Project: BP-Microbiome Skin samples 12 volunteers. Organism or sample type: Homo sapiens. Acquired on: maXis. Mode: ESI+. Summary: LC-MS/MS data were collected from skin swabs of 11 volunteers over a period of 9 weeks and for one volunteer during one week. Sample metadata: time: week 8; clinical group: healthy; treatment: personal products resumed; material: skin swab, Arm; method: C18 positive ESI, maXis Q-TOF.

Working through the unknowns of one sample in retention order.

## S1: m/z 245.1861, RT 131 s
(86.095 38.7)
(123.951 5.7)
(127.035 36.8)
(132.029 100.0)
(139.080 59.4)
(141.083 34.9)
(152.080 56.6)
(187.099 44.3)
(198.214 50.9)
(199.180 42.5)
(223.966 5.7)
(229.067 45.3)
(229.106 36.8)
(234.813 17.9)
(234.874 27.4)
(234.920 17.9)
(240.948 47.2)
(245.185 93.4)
Tentative composition C12H25N2O3+. This scan alone may not settle the call. Some main peaks are unassigned, so the spectrum may be mixed.

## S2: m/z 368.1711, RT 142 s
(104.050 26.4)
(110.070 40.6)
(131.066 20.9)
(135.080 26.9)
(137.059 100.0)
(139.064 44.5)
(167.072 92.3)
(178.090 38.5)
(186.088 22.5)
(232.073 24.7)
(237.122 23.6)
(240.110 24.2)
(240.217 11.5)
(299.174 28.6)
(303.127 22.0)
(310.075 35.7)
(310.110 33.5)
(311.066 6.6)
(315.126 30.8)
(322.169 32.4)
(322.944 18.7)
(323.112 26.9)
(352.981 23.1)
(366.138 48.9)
Neutral losses: C2H7N to 323.112. Fragments with one fitting formula: 104.050 C7H6N+.

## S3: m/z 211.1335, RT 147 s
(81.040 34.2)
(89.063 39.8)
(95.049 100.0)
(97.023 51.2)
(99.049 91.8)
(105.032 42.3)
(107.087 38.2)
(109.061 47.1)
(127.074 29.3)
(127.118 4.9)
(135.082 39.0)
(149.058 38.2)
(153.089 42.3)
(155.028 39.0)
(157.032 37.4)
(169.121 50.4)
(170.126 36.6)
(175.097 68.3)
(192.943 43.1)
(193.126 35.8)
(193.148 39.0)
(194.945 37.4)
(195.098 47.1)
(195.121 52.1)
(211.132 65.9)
Tentative composition C12H19O3+. Some main peaks are unassigned, so the spectrum may be mixed.

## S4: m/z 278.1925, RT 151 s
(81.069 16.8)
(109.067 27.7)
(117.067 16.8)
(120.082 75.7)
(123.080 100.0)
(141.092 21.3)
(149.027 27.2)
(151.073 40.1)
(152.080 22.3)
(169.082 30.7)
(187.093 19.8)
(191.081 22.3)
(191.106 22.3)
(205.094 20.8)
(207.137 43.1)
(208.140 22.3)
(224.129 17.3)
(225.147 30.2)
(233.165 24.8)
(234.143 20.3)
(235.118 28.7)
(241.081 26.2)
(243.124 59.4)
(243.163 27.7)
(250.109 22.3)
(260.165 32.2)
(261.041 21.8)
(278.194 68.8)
Fragments with one fitting formula: 120.082 C8H10N+.

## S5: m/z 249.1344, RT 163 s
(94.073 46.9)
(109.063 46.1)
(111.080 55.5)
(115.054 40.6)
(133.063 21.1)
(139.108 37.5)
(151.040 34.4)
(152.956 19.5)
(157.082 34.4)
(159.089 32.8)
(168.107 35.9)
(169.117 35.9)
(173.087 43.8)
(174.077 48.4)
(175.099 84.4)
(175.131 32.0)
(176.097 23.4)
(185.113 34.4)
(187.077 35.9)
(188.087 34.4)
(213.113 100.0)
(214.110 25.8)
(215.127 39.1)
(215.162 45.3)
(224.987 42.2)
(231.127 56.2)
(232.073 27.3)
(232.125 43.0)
The ion is C11H21O6+. This scan alone may not settle the call. Some main peaks are unassigned, so the spectrum may be mixed.

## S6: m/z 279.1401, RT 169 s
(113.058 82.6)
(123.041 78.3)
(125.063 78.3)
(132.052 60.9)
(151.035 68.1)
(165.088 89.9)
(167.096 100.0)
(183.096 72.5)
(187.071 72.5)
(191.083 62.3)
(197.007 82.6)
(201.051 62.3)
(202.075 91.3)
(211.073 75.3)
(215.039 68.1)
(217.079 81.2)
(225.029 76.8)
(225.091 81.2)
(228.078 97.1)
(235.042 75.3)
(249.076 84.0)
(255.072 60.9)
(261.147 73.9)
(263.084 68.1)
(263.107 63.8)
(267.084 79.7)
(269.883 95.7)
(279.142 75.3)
Tentative composition C19H19O2+. May be an in-source fragment. Some main peaks are unassigned, so the spectrum may be mixed.

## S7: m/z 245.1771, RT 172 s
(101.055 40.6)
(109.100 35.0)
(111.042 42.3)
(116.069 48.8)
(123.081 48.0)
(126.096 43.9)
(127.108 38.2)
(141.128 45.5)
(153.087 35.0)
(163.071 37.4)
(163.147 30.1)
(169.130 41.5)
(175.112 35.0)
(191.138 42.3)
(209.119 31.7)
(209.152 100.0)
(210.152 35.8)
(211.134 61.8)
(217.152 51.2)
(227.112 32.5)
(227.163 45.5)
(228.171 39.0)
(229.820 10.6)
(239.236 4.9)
Tentative composition C13H25O4+. This scan alone may not settle the call. Some main peaks are unassigned, so the spectrum may be mixed.

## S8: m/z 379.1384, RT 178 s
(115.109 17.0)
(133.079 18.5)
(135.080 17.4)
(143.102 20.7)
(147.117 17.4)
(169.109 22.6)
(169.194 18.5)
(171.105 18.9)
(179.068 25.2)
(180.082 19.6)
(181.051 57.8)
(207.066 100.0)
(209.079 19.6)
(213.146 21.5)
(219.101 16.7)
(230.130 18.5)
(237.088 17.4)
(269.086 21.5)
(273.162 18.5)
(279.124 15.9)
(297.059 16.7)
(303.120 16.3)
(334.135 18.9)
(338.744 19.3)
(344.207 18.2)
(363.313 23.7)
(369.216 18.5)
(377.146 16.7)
Fragments with one fitting formula: 169.194 C12H25+, 147.117 C11H15+.

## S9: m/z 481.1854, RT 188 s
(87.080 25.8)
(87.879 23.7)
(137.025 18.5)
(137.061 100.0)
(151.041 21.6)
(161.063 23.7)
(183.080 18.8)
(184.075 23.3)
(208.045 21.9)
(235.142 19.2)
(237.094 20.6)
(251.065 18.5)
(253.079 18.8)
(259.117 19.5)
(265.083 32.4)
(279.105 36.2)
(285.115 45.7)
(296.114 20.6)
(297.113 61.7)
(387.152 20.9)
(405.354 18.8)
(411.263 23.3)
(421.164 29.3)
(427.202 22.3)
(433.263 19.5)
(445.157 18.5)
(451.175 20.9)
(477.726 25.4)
Neutral losses: CH2O to 451.175, C2H4O2 to 421.164.

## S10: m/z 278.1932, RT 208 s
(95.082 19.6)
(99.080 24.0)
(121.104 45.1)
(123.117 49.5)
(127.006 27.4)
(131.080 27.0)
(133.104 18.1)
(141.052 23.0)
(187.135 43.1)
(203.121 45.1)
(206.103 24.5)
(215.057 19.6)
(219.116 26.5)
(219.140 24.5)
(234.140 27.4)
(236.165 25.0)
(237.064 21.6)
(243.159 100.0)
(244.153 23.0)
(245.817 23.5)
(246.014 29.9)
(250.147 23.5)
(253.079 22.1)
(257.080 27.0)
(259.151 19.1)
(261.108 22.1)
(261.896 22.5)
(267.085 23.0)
Fragments with one fitting formula: 123.117 C9H15+.

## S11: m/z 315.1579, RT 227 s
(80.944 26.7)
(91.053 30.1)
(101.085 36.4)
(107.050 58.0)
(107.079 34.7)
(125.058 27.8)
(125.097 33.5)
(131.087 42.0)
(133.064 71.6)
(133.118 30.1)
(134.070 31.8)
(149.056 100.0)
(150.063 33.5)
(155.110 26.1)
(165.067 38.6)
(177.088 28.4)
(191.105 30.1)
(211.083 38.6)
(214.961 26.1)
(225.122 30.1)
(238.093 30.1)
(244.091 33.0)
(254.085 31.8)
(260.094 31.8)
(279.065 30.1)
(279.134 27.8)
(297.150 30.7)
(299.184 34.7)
The ion is C19H23O4+. This scan alone may not settle the call. Some main peaks are unassigned, so the spectrum may be mixed.

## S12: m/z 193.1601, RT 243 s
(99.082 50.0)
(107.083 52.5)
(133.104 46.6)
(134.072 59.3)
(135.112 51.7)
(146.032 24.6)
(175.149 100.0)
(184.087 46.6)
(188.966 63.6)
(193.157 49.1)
The ion is C13H21O+. This scan alone may not settle the call. Some main peaks are unassigned, so the spectrum may be mixed.

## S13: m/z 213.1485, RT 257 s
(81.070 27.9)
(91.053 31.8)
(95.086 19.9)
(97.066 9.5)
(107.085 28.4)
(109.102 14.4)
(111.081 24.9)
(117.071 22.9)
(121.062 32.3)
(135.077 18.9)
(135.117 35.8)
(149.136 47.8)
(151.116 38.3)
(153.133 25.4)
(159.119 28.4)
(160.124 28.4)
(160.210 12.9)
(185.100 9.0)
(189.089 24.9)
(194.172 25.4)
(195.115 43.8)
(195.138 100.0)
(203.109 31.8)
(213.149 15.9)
Likely formula C12H20O3 ([M+H]+, ion C12H21O3+).
Possible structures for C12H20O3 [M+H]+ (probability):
- Dihydrojasmonic Acid, CCCCCC1C(=O)CCC1CC(=O)O 17%
- 5-(6-Methyl-6-hydroxyheptyl)furan-2(5H)-one, CC(C)(O)CCCCCC1C=CC(=O)O1 9%
- not listed 74%
Peaks:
- 81.070 C6H9+ (C6H12O3 lost)
- 91.053 C7H7+ (C5H14O3 lost)
- 95.086 C7H11+ (C5H10O3 lost)
- 97.066 C6H9O+ (C6H12O2 lost)
- 107.085 C8H11+ (C4H10O3 lost)
- 109.102 C8H13+ (C4H8O3 lost)
- 111.081 C7H11O+ (C5H10O2 lost)
- 117.071 C9H9+ (C3H12O3 lost)
- 135.117 C10H15+ (C2H6O3 lost)
- 195.138 C12H19O2+ (H2O lost)
- 213.149 precursor

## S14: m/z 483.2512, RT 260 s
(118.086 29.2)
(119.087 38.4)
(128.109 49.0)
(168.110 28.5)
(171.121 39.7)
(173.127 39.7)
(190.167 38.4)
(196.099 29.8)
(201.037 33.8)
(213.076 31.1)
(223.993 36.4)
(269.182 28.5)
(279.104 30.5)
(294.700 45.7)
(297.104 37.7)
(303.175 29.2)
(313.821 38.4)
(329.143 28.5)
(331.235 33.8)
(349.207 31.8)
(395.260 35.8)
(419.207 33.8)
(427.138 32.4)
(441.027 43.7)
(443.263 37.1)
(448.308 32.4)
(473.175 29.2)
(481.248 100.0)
Fragments with one fitting formula: 119.087 C9H11+, 118.086 C5H12NO2+.

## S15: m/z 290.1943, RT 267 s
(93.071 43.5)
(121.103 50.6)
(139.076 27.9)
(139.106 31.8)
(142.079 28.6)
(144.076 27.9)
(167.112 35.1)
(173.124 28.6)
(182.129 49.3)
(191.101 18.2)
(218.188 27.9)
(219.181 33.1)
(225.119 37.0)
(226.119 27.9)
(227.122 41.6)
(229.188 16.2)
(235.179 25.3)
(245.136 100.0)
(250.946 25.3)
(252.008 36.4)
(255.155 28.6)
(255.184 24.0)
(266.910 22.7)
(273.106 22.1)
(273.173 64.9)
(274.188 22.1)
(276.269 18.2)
Tentative composition C14H28NO5+. This scan alone may not settle the call.
